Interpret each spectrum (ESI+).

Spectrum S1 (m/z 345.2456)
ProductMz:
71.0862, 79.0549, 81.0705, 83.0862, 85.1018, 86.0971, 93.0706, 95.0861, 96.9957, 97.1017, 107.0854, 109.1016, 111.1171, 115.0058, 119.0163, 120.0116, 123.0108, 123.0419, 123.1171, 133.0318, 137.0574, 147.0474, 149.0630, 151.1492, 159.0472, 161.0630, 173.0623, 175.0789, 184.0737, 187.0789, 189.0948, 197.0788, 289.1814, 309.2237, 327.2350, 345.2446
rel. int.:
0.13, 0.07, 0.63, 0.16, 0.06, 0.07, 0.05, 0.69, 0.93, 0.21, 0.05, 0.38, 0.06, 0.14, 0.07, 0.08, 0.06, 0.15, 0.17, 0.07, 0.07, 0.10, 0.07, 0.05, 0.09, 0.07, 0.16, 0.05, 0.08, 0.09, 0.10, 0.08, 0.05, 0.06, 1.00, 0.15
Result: Low-mass fragments fit 123.1171 C9H15+, 111.1171 C8H15+, 109.1016 C8H13+, 97.1017 C7H13+, 95.0861 C7H11+, 93.0706 C7H9+, 86.0971 C5H12N+, 85.1018 C6H13+, 83.0862 C6H11+, 81.0705 C6H9+, 79.0549 C6H7+, 71.0862 C5H11+. No formula scored well. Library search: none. Elutes at 626 s.

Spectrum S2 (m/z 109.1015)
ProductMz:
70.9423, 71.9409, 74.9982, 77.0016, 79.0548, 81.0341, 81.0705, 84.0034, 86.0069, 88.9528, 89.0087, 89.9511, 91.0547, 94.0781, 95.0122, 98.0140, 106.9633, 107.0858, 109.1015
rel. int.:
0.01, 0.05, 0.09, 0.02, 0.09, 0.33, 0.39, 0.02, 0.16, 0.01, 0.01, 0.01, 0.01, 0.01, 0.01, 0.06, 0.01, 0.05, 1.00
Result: Composition C8H13+; not identified further. Elutes at 636 s.

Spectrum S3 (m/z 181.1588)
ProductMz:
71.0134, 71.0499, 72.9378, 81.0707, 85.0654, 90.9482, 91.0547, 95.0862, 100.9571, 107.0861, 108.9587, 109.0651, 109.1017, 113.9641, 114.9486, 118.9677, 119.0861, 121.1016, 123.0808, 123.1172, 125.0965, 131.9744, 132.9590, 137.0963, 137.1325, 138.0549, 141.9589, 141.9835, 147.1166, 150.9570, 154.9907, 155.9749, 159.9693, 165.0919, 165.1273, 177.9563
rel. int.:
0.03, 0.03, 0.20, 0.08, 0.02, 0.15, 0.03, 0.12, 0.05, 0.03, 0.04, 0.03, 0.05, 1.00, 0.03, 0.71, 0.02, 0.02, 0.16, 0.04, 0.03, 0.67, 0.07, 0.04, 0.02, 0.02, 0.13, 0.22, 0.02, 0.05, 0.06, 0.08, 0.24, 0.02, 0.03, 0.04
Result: Tentative composition C12H21O+. The call may need more than this one scan. Some main peaks are unassigned, so the spectrum may be mixed. Elutes at 625 s.

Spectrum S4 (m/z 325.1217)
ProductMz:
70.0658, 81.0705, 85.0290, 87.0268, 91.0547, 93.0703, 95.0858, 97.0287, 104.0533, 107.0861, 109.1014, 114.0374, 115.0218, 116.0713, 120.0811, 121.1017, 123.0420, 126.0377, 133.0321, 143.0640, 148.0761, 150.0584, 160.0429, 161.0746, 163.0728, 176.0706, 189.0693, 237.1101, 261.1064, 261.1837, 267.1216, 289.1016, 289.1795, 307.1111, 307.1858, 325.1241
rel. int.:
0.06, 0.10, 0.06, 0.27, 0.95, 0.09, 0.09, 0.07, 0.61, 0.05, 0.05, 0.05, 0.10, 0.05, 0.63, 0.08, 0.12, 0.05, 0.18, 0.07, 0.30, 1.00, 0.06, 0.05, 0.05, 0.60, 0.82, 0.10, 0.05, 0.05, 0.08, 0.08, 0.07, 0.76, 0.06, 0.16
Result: C15H21N2O4S+; most likely C15H20N2O4S as [M+H]+. No structure assigned. Estimated probability 0.81. Elutes at 626 s.
Possible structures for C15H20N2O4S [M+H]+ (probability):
- CSCCC(NC(=O)CNC(=O)Cc1ccccc1)C(=O)O: 44%
- CC(C)(S)C(NC(=O)CNC(=O)Cc1ccccc1)C(=O)O (in silico): 7%
- not listed: 49%
Assigned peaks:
- 70.0658 C4H8N+
- 81.0705 C6H9+
- 85.0290 C4H5O2+
- 87.0268 C4H7S+
- 91.0547 C7H7+
- 93.0703 C7H9+
- 95.0858 C7H11+
- 97.0287 C5H5O2+
- 104.0533 C4H10NS+
- 107.0861 C8H11+
- 109.1014 C8H13+
- 114.0374 C5H8NS+
- 115.0218 C5H7OS+
- 116.0713 C5H10NO2+
- 120.0811 C8H10N+
- 121.1017 C9H13+
- 126.0377 C6H8NS+
- 133.0321 C5H9O2S+
- 143.0640 C6H11N2S+
- 148.0761 C9H10NO+
- 150.0584 C5H12NO2S+
- 160.0429 C6H10NO2S+
- 161.0746 C6H13N2OS+
- 163.0728 C5H11N2O4+
- 176.0706 C10H10NO2+
- 189.0693 C7H13N2O2S+
- 261.1064 C14H17N2OS+ (CH2O2 + H2O lost)
- 289.1016 C15H17N2O2S+ (2 H2O lost)
- 325.1241 precursor

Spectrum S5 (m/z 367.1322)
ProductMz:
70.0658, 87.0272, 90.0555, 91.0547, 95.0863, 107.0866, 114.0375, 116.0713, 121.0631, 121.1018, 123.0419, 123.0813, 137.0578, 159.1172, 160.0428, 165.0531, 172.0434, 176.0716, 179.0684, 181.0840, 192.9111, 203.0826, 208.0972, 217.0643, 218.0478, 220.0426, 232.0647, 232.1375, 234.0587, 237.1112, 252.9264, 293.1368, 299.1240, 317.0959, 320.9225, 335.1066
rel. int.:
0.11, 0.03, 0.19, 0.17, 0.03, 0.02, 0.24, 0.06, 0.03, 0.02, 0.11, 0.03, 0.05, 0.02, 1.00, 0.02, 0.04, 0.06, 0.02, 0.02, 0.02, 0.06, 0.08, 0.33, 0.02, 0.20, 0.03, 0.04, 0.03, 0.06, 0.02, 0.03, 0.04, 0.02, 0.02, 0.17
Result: Tentatively COC(=O)C(NC(=O)Cc1ccccc1)C1NC(C(=O)O)C(C)(C)S1 or a related isomer (C17H22N2O5S, [M+H]+). Estimated probability 0.52. Elutes at 638 s.
Possible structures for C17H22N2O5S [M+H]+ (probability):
- COC(=O)C(NC(=O)Cc1ccccc1)C1NC(C(=O)O)C(C)(C)S1: 41%
- not listed: 59%
Assigned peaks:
- 70.0658 C4H8N+
- 90.0555 C3H8NO2+
- 91.0547 C7H7+
- 114.0375 C5H8NS+
- 116.0713 C5H10NO2+
- 160.0428 C6H10NO2S+
- 172.0434 C7H10NO2S+
- 176.0716 C10H10NO2+
- 203.0826 C11H11N2O2+
- 208.0972 C11H14NO3+
- 217.0643 C8H13N2O3S+
- 220.0426 C11H10NO2S+
- 335.1066 C16H19N2O4S+ (CH4O lost)

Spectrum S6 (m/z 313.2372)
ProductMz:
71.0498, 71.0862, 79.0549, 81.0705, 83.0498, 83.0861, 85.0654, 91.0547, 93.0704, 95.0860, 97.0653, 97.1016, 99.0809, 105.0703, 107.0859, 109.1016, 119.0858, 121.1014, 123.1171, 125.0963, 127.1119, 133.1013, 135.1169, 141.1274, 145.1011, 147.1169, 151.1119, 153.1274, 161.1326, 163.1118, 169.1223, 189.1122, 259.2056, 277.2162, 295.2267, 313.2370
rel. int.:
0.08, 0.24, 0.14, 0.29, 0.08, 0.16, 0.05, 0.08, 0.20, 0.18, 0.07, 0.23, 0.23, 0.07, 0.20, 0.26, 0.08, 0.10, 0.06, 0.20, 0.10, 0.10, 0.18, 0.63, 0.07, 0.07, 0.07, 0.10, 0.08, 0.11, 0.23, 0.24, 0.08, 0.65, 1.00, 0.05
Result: Composition C18H33O4+; not identified further. Estimated probability 1.00. Elutes at 622 s.
Assigned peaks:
- 71.0498 C4H7O+
- 71.0862 C5H11+
- 79.0549 C6H7+
- 81.0705 C6H9+
- 83.0498 C5H7O+
- 83.0861 C6H11+
- 85.0654 C5H9O+
- 91.0547 C7H7+
- 93.0704 C7H9+
- 95.0860 C7H11+
- 97.0653 C6H9O+
- 97.1016 C7H13+
- 99.0809 C6H11O+
- 105.0703 C8H9+
- 107.0859 C8H11+
- 109.1016 C8H13+
- 119.0858 C9H11+
- 121.1014 C9H13+
- 123.1171 C9H15+
- 125.0963 C8H13O+
- 127.1119 C8H15O+
- 133.1013 C10H13+
- 135.1169 C10H15+
- 141.1274 C9H17O+
- 145.1011 C11H13+
- 147.1169 C11H15+
- 151.1119 C10H15O+
- 153.1274 C10H17O+
- 161.1326 C12H17+
- 163.1118 C11H15O+
- 169.1223 C10H17O2+
- 189.1122 C9H17O4+
- 259.2056 C18H27O+ (3 H2O lost)
- 277.2162 C18H29O2+ (2 H2O lost)
- 313.2370 precursor

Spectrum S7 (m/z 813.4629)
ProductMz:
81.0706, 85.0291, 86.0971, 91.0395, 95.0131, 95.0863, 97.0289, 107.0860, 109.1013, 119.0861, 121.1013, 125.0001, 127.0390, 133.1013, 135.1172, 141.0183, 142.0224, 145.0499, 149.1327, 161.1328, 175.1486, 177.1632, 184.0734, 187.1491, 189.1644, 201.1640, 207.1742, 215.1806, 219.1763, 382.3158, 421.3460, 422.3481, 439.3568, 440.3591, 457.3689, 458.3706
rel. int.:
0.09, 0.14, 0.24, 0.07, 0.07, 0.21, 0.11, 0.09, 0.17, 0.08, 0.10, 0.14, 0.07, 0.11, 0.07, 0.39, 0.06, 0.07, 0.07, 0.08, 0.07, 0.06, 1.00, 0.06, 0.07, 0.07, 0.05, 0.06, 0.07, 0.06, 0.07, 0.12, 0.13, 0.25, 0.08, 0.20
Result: Low-mass fragments fit 161.1328 C12H17+, 149.1327 C11H17+, 145.0499 C6H9O4+, 135.1172 C10H15+, 133.1013 C10H13+, 127.0390 C6H7O3+, 121.1013 C9H13+, 119.0861 C9H11+, 109.1013 C8H13+, 107.0860 C8H11+, 97.0289 C5H5O2+, 95.0863 C7H11+, 95.0131 C5H3O2+, 91.0395 C3H7O3+, 86.0971 C5H12N+, 85.0291 C4H5O2+, 81.0706 C6H9+. No formula scored well. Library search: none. Elutes at 630 s.

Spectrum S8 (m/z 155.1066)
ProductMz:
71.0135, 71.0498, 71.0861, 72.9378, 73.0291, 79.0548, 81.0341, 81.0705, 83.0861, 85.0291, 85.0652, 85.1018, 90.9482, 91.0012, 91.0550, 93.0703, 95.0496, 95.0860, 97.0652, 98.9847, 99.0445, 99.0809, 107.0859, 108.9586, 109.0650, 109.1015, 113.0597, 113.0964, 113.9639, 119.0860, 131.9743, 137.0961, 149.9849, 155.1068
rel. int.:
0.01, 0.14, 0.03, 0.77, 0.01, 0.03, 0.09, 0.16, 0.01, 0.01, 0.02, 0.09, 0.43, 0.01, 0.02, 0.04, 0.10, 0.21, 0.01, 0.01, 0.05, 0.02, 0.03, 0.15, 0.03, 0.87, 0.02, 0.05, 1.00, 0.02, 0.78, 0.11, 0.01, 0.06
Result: C9H15O2+; most likely C9H14O2 as [M+H]+. No structure assigned. Some main peaks are unassigned, so the spectrum may be mixed. Elutes at 636 s.

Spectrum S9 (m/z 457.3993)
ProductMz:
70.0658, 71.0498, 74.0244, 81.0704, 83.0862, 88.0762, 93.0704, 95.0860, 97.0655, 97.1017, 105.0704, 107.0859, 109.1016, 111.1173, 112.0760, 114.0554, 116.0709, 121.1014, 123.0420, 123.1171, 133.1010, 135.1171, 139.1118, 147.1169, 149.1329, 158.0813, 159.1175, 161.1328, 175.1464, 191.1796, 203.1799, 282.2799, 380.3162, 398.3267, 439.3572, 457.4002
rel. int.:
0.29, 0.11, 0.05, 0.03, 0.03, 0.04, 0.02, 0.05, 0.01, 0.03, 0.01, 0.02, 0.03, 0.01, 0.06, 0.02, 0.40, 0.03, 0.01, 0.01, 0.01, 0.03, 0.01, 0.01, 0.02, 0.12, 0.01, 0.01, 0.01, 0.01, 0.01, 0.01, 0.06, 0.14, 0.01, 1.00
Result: Losses from the precursor: C3H9N to 398.3267. Candidate ion formulas, none certain: C26H53N2O4+ (100% of fragment height). If right, neutral C26H52N2O4, [M+H]+. Under C26H53N2O4+: main product ions: 398.3267 C23H44NO4+, 380.3162 C23H42NO3+, 158.0813 C7H12NO3+, 149.1329 C11H17+, 135.1171 C10H15+, 121.1014 C9H13+, 116.0709 C5H10NO2+, 114.0554 C5H8NO2+, 112.0760 C6H10NO+, 109.1016 C8H13+, 107.0859 C8H11+, 97.1017 C7H13+, 95.0860 C7H11+, 93.0704 C7H9+, 88.0762 C4H10NO+, 83.0862 C6H11+, 81.0704 C6H9+, 74.0244 C2H4NO2+, 71.0498 C4H7O+, 70.0658 C4H8N+. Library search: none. Elutes at 637 s.

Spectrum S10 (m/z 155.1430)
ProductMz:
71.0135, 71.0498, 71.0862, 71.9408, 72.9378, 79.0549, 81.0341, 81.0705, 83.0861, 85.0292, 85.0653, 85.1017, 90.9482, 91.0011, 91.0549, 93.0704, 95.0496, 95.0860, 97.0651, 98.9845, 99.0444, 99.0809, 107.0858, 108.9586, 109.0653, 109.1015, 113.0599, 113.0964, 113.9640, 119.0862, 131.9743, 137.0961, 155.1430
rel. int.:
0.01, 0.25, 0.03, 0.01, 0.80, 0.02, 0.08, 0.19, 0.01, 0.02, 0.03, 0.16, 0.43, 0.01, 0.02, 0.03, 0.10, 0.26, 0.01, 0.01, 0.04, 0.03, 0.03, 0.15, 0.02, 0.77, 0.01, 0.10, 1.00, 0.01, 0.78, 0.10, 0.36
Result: C10H19O+; most likely C10H18O as [M+H]+. No structure assigned. Some main peaks are unassigned, so the spectrum may be mixed. Elutes at 635 s.

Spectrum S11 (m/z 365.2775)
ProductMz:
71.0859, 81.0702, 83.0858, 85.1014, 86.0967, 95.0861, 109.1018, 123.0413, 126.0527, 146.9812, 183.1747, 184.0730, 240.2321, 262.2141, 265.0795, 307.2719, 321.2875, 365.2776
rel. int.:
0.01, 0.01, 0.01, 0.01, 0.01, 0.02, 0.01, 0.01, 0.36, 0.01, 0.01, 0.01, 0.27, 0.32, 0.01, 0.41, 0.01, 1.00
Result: Composition C19H38N2NaO3+; not identified further. Estimated probability 0.98. Elutes at 621 s.
Assigned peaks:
- 95.0861 C7H11+
- 126.0527 C4H9NNaO2+
- 240.2321 C15H30NO+
- 262.2141 C15H29NNaO+
- 365.2776 precursor

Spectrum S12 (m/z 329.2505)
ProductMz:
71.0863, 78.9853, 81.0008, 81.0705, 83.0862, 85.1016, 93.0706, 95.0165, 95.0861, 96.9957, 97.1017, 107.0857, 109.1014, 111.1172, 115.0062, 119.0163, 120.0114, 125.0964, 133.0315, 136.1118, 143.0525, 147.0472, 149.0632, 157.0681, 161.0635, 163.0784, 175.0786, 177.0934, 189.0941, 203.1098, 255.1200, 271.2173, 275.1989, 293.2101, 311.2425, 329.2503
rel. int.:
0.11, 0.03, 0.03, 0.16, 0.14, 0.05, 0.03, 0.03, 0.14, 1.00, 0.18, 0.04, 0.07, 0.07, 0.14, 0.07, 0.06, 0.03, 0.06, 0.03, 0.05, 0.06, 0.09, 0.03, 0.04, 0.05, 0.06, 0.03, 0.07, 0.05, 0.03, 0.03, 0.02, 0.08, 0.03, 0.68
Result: Low-mass fragments fit 111.1172 C8H15+, 109.1014 C8H13+, 97.1017 C7H13+, 95.0861 C7H11+, 85.1016 C6H13+, 83.0862 C6H11+, 81.0705 C6H9+, 71.0863 C5H11+. No formula scored well. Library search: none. Elutes at 626 s.

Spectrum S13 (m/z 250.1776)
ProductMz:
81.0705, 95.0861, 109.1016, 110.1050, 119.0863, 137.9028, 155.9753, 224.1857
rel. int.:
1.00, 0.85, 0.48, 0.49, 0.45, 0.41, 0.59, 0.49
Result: Tentatively 13-aminotridec-8-enoic acid, NCCCCC=CCCCCCCC(=O)O or a related isomer (C13H25NO2, [M+Na]+). Likely class: Fatty Acyls. This ion alone may not settle the call. Estimated probability 0.62. Elutes at 633 s.
Assigned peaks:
- 81.0705 C6H9+
- 95.0861 C7H11+
- 109.1016 C8H13+
- 119.0863 C9H11+

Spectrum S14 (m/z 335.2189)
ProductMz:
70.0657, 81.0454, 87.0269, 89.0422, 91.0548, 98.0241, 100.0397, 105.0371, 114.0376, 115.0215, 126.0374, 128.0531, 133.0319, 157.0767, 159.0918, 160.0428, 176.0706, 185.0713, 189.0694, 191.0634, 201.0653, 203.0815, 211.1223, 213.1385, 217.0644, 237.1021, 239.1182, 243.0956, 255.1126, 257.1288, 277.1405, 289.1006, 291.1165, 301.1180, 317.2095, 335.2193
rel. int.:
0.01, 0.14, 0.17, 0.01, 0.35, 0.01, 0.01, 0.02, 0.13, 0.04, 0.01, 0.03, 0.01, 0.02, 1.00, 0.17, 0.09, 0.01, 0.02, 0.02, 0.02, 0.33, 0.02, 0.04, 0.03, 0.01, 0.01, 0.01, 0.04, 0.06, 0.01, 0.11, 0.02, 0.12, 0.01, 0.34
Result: Composition C18H32NaO4+; not identified further. This ion alone may not settle the call. Elutes at 623 s.

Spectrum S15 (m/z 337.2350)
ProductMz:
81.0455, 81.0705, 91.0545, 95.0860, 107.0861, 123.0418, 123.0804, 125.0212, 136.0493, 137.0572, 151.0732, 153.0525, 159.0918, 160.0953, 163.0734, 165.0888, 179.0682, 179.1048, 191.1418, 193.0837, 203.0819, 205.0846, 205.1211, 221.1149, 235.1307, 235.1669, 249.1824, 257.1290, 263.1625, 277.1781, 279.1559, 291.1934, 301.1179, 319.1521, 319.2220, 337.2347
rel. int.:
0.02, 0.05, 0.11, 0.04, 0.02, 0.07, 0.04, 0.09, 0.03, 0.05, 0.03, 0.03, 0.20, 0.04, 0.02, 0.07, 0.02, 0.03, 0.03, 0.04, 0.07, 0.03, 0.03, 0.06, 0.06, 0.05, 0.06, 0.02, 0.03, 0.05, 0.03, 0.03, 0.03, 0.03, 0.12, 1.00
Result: Losses from the precursor: C2H6O to 291.1934. Low-mass fragments fit 159.0918 C10H11N2+, 123.0804 C8H11O+, 107.0861 C8H11+, 95.0860 C7H11+, 91.0545 C7H7+, 81.0705 C6H9+, 81.0455 C4H5N2+. No formula scored well. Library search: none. Elutes at 627 s.

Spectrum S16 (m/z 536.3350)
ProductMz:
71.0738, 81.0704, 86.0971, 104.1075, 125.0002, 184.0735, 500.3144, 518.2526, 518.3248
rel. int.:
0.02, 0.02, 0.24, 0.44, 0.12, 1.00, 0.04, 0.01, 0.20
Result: Tentatively the lipid LPC 18:2;O (C26H50NO8P, [M+H]+). Estimated probability 0.95. Elutes at 624 s.
Assigned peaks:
- 86.0971 C5H12N+
- 104.1075 C5H14NO+
- 125.0002 C2H6O4P+
- 184.0735 C5H15NO4P+
- 518.3248 C26H49NO7P+ (H2O lost)

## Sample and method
Species named by the depositors: Streptomyces
MS platform: Q Exactive
Title: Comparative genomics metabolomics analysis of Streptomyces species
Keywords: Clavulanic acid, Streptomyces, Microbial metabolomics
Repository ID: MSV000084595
